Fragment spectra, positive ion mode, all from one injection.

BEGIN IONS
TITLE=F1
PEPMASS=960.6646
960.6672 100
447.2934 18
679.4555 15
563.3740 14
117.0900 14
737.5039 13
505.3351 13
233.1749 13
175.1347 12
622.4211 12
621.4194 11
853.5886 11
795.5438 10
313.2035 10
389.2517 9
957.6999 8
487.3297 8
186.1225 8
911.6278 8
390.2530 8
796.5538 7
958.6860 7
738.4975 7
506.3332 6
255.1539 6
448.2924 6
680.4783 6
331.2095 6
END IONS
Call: Formula: undetermined. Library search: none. Retention time: 561 s.

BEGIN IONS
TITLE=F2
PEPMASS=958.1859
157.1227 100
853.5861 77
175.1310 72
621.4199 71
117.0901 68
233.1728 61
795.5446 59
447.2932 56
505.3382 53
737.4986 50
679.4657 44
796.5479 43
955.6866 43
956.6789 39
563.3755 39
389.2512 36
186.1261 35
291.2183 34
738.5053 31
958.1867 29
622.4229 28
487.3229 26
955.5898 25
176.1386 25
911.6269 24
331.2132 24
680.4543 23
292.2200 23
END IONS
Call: Fragments with one fitting formula: 157.1227 C9H17O2+. Formula: undetermined. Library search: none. Retention time: 561 s.

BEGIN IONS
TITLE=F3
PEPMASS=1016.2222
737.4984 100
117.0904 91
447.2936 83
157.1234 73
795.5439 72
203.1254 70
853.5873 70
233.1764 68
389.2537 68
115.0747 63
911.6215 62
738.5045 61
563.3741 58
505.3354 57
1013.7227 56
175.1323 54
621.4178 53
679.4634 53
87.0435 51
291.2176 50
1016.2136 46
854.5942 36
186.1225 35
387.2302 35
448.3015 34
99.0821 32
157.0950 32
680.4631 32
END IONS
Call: Fragments with one fitting formula: 157.1234 C9H17O2+, 87.0435 C4H7O2+. Formula: undetermined. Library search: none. Retention time: 586 s.

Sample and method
Organism: Homo sapiens
Acquired on: maXis
Study design: Skin swab metabolomics from transplant recipients on immunosuppressant therapy. Swabs were taken from face, hand and axilla at two visits (clinic ). The design supports comparing body sites within the same subjects.
This injection: extract: methanol 100%; treatment: immunosuppressant therapy after organ transplant; clinical group: transplant recipients, chronic illness; method: reverse phase C18, ESI positive, maXis Impact HD; side: Right; material: hand skin swab; time: lab visit
Study: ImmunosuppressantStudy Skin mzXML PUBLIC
